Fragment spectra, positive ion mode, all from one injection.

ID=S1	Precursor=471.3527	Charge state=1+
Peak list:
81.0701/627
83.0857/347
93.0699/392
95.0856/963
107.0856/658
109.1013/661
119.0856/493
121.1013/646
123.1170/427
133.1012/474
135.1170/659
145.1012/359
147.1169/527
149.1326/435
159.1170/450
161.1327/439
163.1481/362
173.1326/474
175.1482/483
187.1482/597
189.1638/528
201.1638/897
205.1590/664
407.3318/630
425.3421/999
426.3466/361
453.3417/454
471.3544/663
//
Mass differences fit H2O to 453.3417. Low-mass fragments fit 173.1326 C13H17+, 163.1481 C12H19+, 161.1327 C12H17+, 159.1170 C12H15+, 149.1326 C11H17+, 147.1169 C11H15+, 145.1012 C11H13+, 135.1170 C10H15+, 133.1012 C10H13+, 123.1170 C9H15+, 121.1013 C9H13+, 119.0856 C9H11+, 109.1013 C8H13+, 107.0856 C8H11+, 95.0856 C7H11+, 93.0699 C7H9+, 83.0857 C6H11+, 81.0701 C6H9+. Retention 310 s.

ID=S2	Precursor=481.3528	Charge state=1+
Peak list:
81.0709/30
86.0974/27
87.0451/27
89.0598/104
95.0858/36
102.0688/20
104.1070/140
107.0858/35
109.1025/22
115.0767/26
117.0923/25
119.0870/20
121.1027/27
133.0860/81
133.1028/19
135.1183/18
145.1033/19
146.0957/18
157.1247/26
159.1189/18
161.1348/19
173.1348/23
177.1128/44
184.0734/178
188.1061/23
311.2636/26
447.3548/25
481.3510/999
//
Low-mass fragments fit 133.0860 C6H13O3+, 107.0858 C8H11+, 104.1070 C5H14NO+, 95.0858 C7H11+, 89.0598 C4H9O2+. Often a marker: 133.0860 (polyethylene glycol unit), 104.1070 (choline), 89.0598 (polyethylene glycol unit); isomers are possible. Retention 298 s.

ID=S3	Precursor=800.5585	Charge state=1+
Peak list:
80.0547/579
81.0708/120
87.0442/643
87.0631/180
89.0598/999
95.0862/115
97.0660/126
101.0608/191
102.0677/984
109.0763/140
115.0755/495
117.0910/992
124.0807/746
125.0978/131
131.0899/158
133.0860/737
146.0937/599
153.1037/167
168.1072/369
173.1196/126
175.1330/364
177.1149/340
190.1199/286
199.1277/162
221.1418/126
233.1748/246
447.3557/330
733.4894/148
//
Low-mass fragments fit 133.0860 C6H13O3+, 117.0910 C6H13O2+, 115.0755 C6H11O2+, 109.0763 C6H9N2+, 95.0862 C7H11+, 89.0598 C4H9O2+, 87.0442 C4H7O2+. Often a marker: 133.0860 (polyethylene glycol unit), 89.0598 (polyethylene glycol unit); isomers are possible. Retention 392 s.

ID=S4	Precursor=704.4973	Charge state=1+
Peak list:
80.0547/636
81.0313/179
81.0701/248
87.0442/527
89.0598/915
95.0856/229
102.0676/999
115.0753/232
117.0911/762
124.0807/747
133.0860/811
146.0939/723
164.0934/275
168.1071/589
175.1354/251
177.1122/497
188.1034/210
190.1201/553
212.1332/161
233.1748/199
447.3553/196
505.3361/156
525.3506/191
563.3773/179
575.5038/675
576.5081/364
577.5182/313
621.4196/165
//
Low-mass fragments fit 133.0860 C6H13O3+, 117.0911 C6H13O2+, 95.0856 C7H11+, 89.0598 C4H9O2+, 87.0442 C4H7O2+, 81.0701 C6H9+. Often a marker: 133.0860 (polyethylene glycol unit), 89.0598 (polyethylene glycol unit); isomers are possible. Retention 411 s.

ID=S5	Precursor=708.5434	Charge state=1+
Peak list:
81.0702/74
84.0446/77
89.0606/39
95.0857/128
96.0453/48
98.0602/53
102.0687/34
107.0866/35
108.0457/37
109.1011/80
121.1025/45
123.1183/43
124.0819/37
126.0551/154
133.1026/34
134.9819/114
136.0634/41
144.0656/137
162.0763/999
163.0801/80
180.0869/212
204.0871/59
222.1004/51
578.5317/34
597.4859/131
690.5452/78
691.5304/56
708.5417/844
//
[M+H]+ of C41H73NO8; probably Bacteriohopanetetrol carbapseudopentose ether, CC(CCC(O)C(O)C(O)COC1C(N)C(O)C(O)C1(O)CO)C1CCC2(C)C1CCC1(C)C2CCC2C3(C)CCCC(C)(C)C3CCC21C or a near isomer. Class: Prenol lipids. Retention 303 s.
Chance of each structure for C41H73NO8 [M+H]+: 0.36 Bacteriohopanetetrol carbapseudopentose ether, CC(CCC(O)C(O)C(O)COC1C(N)C(O)C(O)C1(O)CO)C1CCC2(C)C1CCC1(C)C2CCC2C3(C)CCCC(C)(C)C3CCC21C; 0.05 Bacteriohopanetetrol glucosamine, CC(CCC(O)C(O)C(O)COC1OC(CO)C(O)C(O)C1N)C1CCC2(C)C1CCC1(C)C2CCC2C3(C)CCCC(C)(C)C3CCC21C; 0.03 CC(CCC(O)C(O)C(O)COC1OC(CN)C(O)C(O)C1O)C1CCC2(C)C1CCC1(C)C2CCC2C3(C)CCCC(C)(C)C3CCC21C; 0.56 not listed
Assigned peaks: m/z 708.5417 precursor; m/z 597.4859 C39H65O4+; m/z 204.0871 C8H14NO5+; m/z 180.0869 C6H14NO5+; m/z 162.0763 C6H12NO4+; m/z 144.0656 C6H10NO3+; m/z 126.0551 C6H8NO2+; m/z 109.1011 C8H13+; m/z 98.0602 C5H8NO+; m/z 96.0453 C5H6NO+; m/z 95.0857 C7H11+; m/z 84.0446 C4H6NO+; m/z 81.0702 C6H9+

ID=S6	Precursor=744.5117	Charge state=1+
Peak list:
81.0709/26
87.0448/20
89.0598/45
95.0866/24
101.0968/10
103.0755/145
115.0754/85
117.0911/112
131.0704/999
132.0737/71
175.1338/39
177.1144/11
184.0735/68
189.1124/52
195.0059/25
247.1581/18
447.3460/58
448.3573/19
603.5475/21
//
Tentative formulas, best first: C40H76NO7P2+ 0.30. Low-mass fragments fit 131.0704 C6H11O3+, 117.0911 C6H13O2+, 115.0754 C6H11O2+, 103.0755 C5H11O2+. Retention 301 s.

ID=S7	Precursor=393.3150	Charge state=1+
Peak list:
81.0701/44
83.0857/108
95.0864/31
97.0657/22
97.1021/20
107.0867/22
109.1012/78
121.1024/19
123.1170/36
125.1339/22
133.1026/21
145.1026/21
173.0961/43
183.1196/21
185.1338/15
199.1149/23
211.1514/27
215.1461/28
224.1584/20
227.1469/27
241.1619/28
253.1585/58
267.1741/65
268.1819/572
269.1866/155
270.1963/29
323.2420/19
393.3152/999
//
[M+H]+ of C28H40O; best candidate, uncertain: Ergosta-4,6,8(14),22-tetraen-3-one, CC(C)C(C)C=CC(C)C1CCC2=C3C=CC4=CC(=O)CCC4(C)C3CCC21C. Retention 397 s.
Chance of each structure for C28H40O [M+H]+: 0.52 Ergosta-4,6,8(14),22-tetraen-3-one, CC(C)C(C)C=CC(C)C1CCC2=C3C=CC4=CC(=O)CCC4(C)C3CCC21C; 0.48 not listed
Assigned peaks: m/z 393.3152 precursor; m/z 268.1819 C19H24O+•; m/z 267.1741 C19H23O+; m/z 253.1585 C18H21O+; m/z 173.0961 C12H13O+; m/z 123.1170 C9H15+; m/z 109.1012 C8H13+; m/z 95.0864 C7H11+; m/z 83.0857 C6H11+; m/z 81.0701 C6H9+

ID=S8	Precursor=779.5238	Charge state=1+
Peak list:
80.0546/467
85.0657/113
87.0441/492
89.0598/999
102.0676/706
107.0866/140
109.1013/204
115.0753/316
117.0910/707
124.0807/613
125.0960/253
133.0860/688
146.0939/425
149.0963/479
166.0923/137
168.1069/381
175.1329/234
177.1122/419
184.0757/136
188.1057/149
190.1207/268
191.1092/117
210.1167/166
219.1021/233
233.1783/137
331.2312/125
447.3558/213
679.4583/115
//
Low-mass fragments fit 149.0963 C10H13O+, 133.0860 C6H13O3+, 117.0910 C6H13O2+, 115.0753 C6H11O2+, 109.1013 C8H13+, 89.0598 C4H9O2+, 87.0441 C4H7O2+. Often a marker: 133.0860 (polyethylene glycol unit), 89.0598 (polyethylene glycol unit); isomers are possible. Retention 400 s.

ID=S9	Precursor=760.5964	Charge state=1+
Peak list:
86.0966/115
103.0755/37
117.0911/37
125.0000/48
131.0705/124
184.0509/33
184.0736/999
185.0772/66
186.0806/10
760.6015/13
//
Low-mass fragments fit 131.0705 C6H11O3+, 86.0966 C5H12N+. Retention 293 s.

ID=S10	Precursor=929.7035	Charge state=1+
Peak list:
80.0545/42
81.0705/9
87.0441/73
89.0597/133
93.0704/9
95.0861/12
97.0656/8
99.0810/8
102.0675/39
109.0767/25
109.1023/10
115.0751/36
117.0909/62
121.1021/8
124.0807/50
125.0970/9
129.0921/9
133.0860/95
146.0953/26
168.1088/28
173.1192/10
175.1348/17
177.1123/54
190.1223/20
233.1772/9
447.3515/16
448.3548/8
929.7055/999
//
Ion formula probably C54H98NaO10+. This ion alone may not settle the call. Retention 371 s.
Assigned peaks: m/z 929.7055 precursor; m/z 129.0921 C7H13O2+; m/z 125.0970 C8H13O+; m/z 121.1021 C9H13+; m/z 117.0909 C6H13O2+; m/z 115.0751 C6H11O2+; m/z 99.0810 C6H11O+; m/z 97.0656 C6H9O+; m/z 95.0861 C7H11+; m/z 93.0704 C7H9+; m/z 87.0441 C4H7O2+; m/z 81.0705 C6H9+

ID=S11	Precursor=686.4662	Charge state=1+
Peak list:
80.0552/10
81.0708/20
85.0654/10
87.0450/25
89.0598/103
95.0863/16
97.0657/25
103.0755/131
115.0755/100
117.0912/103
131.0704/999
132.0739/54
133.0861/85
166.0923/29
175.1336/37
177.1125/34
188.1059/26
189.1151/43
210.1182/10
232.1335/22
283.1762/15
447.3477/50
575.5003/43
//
Ion formula probably C33H68NO13+. Retention 291 s.
Assigned peaks: m/z 133.0861 C6H13O3+; m/z 131.0704 C6H11O3+; m/z 117.0912 C6H13O2+; m/z 115.0755 C6H11O2+; m/z 103.0755 C5H11O2+; m/z 89.0598 C4H9O2+

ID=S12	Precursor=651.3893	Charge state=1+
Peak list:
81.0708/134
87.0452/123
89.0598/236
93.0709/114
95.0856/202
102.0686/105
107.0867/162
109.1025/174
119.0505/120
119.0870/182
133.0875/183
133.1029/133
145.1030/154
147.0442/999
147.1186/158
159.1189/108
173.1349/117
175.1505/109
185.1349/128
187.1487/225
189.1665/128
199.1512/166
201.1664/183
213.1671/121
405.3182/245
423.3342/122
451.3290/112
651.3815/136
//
Low-mass fragments fit 95.0856 C7H11+, 89.0598 C4H9O2+. Often a marker: 89.0598 (polyethylene glycol unit); isomers are possible. Retention 295 s.

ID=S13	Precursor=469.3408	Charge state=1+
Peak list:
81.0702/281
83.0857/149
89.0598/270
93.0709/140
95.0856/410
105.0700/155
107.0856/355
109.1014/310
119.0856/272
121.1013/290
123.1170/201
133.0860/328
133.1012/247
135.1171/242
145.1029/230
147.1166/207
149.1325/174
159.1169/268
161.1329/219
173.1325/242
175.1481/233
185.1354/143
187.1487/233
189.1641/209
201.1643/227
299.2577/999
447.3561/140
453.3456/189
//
Tentative formulas, best first: C24H45N4O5+ 0.30. Low-mass fragments fit 173.1325 C13H17+, 161.1329 C12H17+, 159.1169 C12H15+, 149.1325 C11H17+, 147.1166 C11H15+, 135.1171 C10H15+, 133.1012 C10H13+, 133.0860 C6H13O3+, 123.1170 C9H15+, 121.1013 C9H13+, 119.0856 C9H11+, 109.1014 C8H13+, 107.0856 C8H11+, 105.0700 C8H9+, 95.0856 C7H11+, 89.0598 C4H9O2+, 83.0857 C6H11+, 81.0702 C6H9+. Often a marker: 133.0860 (polyethylene glycol unit), 89.0598 (polyethylene glycol unit); isomers are possible. Retention 299 s.

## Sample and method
Sample origin: Zea mays with Bacillus subtilis
Mass spectrometer: Q-Exactive
Preparation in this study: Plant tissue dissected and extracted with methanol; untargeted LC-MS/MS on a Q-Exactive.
Material: corn plant tissue
Extract: methanol
Treatment: Bacillus subtilis inoculation
Dataset: Corn-Bacillus Interaction V
MassIVE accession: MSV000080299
